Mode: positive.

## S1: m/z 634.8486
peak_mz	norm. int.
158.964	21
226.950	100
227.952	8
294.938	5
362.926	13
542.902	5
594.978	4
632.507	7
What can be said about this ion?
Reads as inorganic or metal-containing ion. Estimated probability 0.80. tR 630 s.

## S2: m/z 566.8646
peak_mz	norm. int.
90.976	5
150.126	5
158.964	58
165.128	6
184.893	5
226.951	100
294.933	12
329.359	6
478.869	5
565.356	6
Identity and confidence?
Reads as inorganic or metal-containing ion. A better scan would help confirm this. Estimated probability 0.65. tR 626 s.

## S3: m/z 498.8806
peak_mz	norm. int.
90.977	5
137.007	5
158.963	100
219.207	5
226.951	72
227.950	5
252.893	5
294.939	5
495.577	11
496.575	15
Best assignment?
Reads as inorganic or metal-containing ion. Estimated probability 0.80. tR 661 s.

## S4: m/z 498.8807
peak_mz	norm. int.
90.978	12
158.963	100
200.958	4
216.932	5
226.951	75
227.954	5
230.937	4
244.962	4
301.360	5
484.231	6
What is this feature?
Reads as inorganic or metal-containing ion. Estimated probability 0.80. tR 695 s.

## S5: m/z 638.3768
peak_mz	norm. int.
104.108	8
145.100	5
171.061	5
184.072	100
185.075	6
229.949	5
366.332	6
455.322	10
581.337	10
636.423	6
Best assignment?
Tentatively the lipid PC 26:6 (C34H56NO8P, [M+H]+). A better scan would help confirm this. Estimated probability 0.50. tR 422 s.
Fragment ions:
- 104.108 C5H14NO+
- 145.100 C11H13+
- 184.072 C5H15NO4P+

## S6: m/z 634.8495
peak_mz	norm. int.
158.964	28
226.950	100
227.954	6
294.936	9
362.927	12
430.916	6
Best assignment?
Reads as inorganic or metal-containing ion. Estimated probability 0.80. tR 694 s.

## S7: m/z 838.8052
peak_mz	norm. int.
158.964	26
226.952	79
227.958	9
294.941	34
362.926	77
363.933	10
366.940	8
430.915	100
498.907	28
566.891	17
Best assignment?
Reads as salt cluster ion (C9H11N2O25Na11K+). Estimated probability 0.71. tR 706 s.

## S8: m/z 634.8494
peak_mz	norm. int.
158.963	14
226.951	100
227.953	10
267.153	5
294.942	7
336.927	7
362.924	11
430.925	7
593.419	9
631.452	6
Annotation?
Reads as inorganic or metal-containing ion. A better scan would help confirm this. Estimated probability 0.58. tR 594 s.

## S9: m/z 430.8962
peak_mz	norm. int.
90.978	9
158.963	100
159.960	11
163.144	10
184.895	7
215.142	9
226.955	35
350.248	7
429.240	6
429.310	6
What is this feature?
Reads as inorganic or metal-containing ion. Estimated probability 0.80. tR 634 s.

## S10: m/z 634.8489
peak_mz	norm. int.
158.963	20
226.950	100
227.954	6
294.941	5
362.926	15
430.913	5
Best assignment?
Reads as inorganic or metal-containing ion. Estimated probability 0.80. tR 727 s.

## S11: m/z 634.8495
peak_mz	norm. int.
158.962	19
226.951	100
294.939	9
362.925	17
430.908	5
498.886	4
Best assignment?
Reads as inorganic or metal-containing ion. Estimated probability 0.80. tR 663 s.

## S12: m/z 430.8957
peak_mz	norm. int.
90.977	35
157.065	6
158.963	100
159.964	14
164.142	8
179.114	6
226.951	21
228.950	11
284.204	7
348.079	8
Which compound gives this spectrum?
Reads as inorganic or metal-containing ion. Estimated probability 0.80. tR 668 s.

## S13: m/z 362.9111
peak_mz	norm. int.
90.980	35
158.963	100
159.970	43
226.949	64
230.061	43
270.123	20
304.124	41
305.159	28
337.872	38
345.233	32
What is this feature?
Reads as inorganic or metal-containing ion. A better scan would help confirm this. Estimated probability 0.73. tR 598 s.

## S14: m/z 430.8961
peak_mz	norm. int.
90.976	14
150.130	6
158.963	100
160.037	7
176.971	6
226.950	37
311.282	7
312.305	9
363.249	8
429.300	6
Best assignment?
Reads as inorganic or metal-containing ion. Estimated probability 0.80. tR 699 s.

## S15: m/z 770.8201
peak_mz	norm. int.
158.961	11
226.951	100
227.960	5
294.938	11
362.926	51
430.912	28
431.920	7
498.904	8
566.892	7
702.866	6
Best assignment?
Reads as salt cluster ion (C8H13O23S2Na10+). Estimated probability 0.84. tR 704 s.

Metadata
Organism or sample type: Acropora yongei
Mass spectrometer: maXis
Preparation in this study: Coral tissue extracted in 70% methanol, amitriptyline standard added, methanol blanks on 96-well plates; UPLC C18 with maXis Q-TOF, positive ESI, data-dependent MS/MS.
Material: coral tissue extract
Extract: 70% methanol
Method: C18 UPLC, positive ESI, maXis Q-TOF
Title: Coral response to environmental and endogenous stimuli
Tags: coral, bleaching, growth, ontogeny
